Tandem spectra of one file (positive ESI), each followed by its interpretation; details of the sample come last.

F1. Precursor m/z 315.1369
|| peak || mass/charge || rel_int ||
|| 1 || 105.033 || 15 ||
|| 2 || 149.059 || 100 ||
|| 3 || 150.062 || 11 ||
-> Formula candidates: C22H19O2+ (score 0.28, explains 66%); C14H23N2O4S+ (score 0.09, explains 73%). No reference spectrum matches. Eluted at 3.5 min.

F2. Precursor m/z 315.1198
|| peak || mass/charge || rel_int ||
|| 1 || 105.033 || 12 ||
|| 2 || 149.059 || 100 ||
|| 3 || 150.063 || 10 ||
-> Formula candidates: C13H19N2O7+ (score 0.09, explains 89%). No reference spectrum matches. Eluted at 3.7 min.

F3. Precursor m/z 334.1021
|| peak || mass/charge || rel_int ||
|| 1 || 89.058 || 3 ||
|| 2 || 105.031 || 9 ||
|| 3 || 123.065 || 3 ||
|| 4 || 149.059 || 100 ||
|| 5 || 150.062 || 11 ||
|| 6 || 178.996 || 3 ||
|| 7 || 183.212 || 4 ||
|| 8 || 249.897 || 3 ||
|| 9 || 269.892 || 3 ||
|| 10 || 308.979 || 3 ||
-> Formula candidates: C16H17FN3O2S+ (score 0.38, explains 63%). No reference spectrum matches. Eluted at 3.5 min.

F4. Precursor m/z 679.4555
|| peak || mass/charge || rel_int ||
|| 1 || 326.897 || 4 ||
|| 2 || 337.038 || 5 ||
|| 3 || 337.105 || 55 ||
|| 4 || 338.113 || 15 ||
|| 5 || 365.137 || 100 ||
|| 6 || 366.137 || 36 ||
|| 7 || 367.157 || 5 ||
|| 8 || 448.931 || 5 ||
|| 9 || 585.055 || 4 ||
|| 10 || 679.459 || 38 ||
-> Tentative composition C33H68NaO12+. This ion alone may not settle the call. Eluted at 5.2 min.

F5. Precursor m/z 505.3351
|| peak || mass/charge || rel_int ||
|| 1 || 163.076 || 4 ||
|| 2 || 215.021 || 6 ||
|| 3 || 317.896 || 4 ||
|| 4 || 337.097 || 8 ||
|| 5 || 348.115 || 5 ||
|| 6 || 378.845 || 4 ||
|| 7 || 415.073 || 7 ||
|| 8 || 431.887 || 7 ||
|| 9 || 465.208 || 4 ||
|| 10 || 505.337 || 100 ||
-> Tentative composition C24H50NaO9+. This ion alone may not settle the call. Eluted at 4.2 min.

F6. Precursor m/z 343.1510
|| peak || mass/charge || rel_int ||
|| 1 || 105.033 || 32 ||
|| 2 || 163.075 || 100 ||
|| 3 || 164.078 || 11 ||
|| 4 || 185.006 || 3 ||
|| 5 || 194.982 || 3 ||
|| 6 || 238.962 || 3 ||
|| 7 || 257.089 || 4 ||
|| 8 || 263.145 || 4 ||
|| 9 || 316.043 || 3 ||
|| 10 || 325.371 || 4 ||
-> Formula candidates: C16H27N2O2S2+ (score 0.11, explains 54%). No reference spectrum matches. Eluted at 3.8 min.

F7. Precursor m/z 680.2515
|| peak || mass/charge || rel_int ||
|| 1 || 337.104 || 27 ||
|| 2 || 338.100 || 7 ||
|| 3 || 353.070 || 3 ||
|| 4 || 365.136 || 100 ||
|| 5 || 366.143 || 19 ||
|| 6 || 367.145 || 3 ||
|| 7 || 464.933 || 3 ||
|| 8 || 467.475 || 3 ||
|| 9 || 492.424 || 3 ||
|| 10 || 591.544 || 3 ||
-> Formula candidates: C30H43NNaO15+ (score 0.17, explains 74%). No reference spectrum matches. Eluted at 2.8 min.

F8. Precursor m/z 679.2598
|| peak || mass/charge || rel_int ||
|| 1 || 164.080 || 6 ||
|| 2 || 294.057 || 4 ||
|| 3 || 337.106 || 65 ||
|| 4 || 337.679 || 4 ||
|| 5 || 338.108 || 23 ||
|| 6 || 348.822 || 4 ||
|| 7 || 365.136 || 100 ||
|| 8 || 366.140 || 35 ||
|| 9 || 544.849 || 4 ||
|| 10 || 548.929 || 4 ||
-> Formula candidates: C33H43O15+ (score 0.57, explains 63%). Top candidate: [M+H]+ of C33H42O15. If C33H43O15+: main product ions: 365.136 C22H21O5+, 337.106 C20H17O5+. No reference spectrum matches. Eluted at 5.3 min.

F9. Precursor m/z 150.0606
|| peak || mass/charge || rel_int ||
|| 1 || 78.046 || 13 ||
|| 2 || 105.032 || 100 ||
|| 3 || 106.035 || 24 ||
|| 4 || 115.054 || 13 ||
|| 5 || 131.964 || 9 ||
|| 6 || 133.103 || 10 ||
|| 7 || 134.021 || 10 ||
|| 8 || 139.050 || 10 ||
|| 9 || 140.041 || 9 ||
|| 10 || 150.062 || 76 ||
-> Formula: undetermined. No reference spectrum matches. Eluted at 3.2 min.

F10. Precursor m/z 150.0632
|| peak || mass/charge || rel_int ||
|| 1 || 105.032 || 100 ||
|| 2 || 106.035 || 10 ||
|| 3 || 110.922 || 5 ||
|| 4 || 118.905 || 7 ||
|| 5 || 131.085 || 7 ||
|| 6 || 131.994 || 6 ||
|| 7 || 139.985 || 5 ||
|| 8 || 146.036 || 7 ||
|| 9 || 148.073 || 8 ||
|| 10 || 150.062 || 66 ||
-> Ion formula C9H9O2+; adduct and structure open. What was isolated is the M+1 isotope of that ion. Eluted at 4.1 min.

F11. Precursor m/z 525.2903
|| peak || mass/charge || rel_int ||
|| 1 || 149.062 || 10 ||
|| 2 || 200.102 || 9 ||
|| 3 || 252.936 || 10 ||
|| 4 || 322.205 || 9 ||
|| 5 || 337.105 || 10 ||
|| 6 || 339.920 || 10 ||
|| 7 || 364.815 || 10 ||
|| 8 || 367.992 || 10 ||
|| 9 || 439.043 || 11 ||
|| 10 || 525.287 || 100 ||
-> Tentative composition C22H46NaO12+. This ion alone may not settle the call. Eluted at 2.6 min.

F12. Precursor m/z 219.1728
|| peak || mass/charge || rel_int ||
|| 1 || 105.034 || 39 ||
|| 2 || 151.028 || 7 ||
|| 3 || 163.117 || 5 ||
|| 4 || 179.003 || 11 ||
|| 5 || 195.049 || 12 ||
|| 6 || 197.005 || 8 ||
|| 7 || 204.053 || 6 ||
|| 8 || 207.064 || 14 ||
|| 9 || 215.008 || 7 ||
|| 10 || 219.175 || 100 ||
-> Tentative composition C15H23O+. A better scan would help confirm this. Eluted at 6.0 min.

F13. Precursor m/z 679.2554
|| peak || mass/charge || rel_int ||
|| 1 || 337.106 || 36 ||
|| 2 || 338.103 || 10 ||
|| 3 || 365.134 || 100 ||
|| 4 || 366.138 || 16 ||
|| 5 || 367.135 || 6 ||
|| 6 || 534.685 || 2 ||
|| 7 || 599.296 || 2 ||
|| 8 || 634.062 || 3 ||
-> Formula candidates: C28H43N2O17+ (score 0.10, explains 64%). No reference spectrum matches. Eluted at 2.4 min.

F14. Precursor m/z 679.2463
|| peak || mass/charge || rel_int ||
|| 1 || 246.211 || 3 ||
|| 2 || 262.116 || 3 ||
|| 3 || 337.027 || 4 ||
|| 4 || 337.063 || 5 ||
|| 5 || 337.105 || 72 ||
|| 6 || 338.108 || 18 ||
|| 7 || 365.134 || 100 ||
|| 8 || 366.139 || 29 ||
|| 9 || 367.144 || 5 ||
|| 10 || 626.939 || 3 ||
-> Formula candidates: C33H40N2NaO12+ (score 0.14, explains 72%). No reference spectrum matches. Eluted at 2.1 min.

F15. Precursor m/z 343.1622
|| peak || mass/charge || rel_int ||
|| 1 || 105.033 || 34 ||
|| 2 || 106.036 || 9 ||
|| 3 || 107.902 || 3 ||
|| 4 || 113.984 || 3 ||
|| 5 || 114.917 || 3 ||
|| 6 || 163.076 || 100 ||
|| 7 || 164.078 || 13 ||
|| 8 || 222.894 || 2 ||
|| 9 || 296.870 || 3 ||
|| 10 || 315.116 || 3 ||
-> Tentative composition C17H24N2NaO4+. A better scan would help confirm this. Estimated probability 0.81. Eluted at 3.2 min.
Peaks: m/z 105.033 C7H5O+; m/z 163.076 C10H11O2+

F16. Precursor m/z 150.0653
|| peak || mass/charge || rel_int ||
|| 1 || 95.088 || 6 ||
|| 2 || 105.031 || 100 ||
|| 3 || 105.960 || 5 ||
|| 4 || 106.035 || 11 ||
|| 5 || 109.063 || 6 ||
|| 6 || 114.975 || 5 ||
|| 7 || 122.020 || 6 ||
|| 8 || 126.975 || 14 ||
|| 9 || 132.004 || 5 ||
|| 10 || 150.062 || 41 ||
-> Tentative composition C7H8N3O+. A better scan would help confirm this. Eluted at 4.3 min.

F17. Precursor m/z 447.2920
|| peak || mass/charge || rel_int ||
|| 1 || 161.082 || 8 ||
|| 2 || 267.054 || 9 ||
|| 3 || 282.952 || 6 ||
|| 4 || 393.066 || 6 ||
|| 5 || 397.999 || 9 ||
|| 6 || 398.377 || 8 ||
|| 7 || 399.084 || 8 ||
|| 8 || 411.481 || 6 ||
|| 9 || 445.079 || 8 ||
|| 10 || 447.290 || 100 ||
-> Tentative composition C21H44NaO8+. This ion alone may not settle the call. Eluted at 3.9 min.

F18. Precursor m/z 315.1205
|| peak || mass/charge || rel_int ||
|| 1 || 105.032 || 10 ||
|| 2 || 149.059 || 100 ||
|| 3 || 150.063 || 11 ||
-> Tentatively Diethylene glycol dibenzoate, O=C(OCCOCCOC(=O)c1ccccc1)c1ccccc1 (C18H18O5, [M+H]+). Estimated probability 0.62. Eluted at 3.2 min.
Structure candidates for C18H18O5 [M+H]+, most likely first: 62% Diethylene glycol dibenzoate, O=C(OCCOCCOC(=O)c1ccccc1)c1ccccc1; 38% something else
Peaks: m/z 149.059 C9H9O2+

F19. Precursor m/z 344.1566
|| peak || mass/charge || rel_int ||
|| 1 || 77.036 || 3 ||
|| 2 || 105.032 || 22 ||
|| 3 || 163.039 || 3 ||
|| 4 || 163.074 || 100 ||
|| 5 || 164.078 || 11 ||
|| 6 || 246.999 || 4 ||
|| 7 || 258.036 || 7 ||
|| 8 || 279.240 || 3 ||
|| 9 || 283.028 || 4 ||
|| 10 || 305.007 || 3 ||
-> Tentative composition C20H23O5+. What was isolated is the M+1 isotope of that ion. Eluted at 3.9 min.

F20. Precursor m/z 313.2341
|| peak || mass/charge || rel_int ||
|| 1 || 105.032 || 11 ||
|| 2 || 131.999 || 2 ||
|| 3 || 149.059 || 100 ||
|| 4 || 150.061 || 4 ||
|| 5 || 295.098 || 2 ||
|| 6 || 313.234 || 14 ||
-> Tentative composition C16H34NaO4+. This ion alone may not settle the call. Eluted at 5.5 min.

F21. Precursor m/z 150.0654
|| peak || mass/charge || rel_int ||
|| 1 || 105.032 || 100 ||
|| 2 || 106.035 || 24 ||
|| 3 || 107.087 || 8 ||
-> Tentative composition C6H13O2S+. What was isolated is the M+1 isotope of that ion. Eluted at 3.8 min.

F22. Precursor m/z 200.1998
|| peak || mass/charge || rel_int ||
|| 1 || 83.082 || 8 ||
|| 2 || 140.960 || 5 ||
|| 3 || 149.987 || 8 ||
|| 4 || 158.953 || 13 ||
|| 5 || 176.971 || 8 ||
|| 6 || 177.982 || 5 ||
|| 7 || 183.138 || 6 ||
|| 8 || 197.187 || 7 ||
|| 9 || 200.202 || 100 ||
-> Tentative composition C12H26NO+. A better scan would help confirm this. Eluted at 5.5 min.

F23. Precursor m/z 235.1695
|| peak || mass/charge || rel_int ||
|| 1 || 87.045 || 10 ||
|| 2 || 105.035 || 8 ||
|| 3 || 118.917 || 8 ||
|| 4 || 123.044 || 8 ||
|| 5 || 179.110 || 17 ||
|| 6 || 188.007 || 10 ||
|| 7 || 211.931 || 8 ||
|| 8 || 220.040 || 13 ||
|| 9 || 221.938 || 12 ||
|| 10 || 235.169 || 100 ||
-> Ion formula C15H23O2+; adduct and structure open. A better scan would help confirm this. Eluted at 5.8 min.

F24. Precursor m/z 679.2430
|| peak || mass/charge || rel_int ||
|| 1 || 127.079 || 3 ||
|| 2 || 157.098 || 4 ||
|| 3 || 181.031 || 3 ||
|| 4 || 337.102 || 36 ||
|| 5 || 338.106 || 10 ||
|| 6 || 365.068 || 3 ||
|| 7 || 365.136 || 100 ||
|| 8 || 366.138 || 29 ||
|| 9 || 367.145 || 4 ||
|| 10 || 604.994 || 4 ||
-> Tentative composition C35H35N8O5S+. A better scan would help confirm this. Estimated probability 0.65. Eluted at 4.0 min.
Structure candidates for C35H34N8O5S [M+H]+, most likely first: 13% [C-]#[N+]C(=Cc1cc2c(s1)-c1ccc(N(C)CCOC(=O)NCc3ccc(COc4nc(N)nc5nc[nH]c45)cc3)cc1C2(C)C)C(=O)OC; 6% COC(=O)C(C#N)=Cc1cc2c(s1)-c1ccc(N(C)CCOC(=O)NCc3ccc(COc4nc(N)nc5nc[nH]c45)cc3)cc1C2(C)C; 81% something else

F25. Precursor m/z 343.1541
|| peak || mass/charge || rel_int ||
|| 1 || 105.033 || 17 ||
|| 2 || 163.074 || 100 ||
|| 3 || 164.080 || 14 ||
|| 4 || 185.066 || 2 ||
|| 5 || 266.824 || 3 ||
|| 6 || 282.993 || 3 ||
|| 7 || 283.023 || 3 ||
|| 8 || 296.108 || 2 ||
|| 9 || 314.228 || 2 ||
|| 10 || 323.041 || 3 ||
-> Tentative composition C20H23O5+. This ion alone may not settle the call. Eluted at 3.4 min.

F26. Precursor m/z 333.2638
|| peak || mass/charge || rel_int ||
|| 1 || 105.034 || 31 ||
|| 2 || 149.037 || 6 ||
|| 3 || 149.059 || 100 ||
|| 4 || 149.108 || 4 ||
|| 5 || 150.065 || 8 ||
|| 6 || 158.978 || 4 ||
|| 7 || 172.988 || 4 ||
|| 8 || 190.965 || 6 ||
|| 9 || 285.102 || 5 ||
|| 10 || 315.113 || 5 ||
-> Tentative composition C18H37O5+. A better scan would help confirm this. Eluted at 4.6 min.

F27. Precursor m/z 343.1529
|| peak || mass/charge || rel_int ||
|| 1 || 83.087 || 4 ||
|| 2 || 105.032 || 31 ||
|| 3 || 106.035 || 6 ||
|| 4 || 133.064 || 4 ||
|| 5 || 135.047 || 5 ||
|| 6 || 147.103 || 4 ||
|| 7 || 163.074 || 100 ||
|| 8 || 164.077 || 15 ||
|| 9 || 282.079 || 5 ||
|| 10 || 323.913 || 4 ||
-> Ion formula C20H23O5+; adduct and structure open. A better scan would help confirm this. Eluted at 5.4 min.

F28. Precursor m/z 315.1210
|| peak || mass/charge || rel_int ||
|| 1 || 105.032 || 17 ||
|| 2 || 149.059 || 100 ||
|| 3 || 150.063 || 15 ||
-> Likely Diethylene glycol dibenzoate, O=C(OCCOCCOC(=O)c1ccccc1)c1ccccc1 (C18H18O5, [M+H]+). A better scan would help confirm this. Estimated probability 0.79. Eluted at 2.3 min.
Structure candidates for C18H18O5 [M+H]+, most likely first: 79% Diethylene glycol dibenzoate, O=C(OCCOCCOC(=O)c1ccccc1)c1ccccc1; 21% something else
Peaks: m/z 105.032 C7H5O+ benzoyl; m/z 149.059 C9H9O2+

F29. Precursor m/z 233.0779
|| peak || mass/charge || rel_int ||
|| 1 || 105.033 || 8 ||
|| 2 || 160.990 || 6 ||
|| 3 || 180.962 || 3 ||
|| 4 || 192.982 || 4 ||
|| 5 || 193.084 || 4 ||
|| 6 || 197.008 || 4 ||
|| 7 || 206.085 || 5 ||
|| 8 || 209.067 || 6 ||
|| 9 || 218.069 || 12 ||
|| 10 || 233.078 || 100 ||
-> Ion formula C11H14NaO4+; adduct and structure open. This ion alone may not settle the call. Eluted at 2.2 min.

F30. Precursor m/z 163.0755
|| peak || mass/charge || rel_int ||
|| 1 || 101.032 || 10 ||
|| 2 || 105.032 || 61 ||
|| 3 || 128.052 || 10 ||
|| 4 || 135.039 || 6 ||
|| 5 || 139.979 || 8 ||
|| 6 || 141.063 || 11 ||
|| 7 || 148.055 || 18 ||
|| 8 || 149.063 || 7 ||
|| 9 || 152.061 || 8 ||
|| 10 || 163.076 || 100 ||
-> Ion formula C10H11O2+; adduct and structure open. A better scan would help confirm this. Eluted at 3.2 min.

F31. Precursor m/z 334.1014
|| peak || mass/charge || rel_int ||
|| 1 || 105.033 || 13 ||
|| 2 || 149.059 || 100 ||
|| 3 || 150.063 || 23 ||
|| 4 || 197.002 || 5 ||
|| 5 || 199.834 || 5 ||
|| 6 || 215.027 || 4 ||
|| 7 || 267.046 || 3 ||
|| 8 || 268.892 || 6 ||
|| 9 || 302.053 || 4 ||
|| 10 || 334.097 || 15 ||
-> Formula candidates: C16H17FN3O2S+ (score 0.43, explains 64%). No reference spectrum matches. Eluted at 4.4 min.

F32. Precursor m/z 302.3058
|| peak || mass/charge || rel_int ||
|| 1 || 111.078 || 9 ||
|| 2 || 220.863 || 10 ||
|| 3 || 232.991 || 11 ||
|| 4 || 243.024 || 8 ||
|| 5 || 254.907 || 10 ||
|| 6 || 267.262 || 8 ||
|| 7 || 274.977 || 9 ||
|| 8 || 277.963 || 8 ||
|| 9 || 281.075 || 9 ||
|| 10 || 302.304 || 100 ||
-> Tentative composition C18H40NO2+. Eluted at 5.2 min.

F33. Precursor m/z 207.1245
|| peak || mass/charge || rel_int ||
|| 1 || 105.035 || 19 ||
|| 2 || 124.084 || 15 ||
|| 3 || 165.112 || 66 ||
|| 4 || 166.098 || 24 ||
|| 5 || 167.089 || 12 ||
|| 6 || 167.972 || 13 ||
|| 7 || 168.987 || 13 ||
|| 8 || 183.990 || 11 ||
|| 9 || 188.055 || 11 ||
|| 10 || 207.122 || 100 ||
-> Ion formula C10H15N4O+; adduct and structure open. A better scan would help confirm this. Eluted at 3.0 min.

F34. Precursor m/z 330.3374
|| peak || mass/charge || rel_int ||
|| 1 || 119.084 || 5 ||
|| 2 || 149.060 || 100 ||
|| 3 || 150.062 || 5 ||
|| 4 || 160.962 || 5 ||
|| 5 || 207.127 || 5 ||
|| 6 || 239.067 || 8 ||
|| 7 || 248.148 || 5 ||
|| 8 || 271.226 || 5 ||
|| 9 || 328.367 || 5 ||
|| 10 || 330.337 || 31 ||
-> Tentative composition C20H44NO2+. A better scan would help confirm this. Eluted at 5.8 min.

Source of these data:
Mass spectrometer: maXis
Study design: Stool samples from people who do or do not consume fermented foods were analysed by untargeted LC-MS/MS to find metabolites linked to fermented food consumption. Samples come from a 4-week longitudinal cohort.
Sample metadata: run type: blank
Title: Danone fermentation study
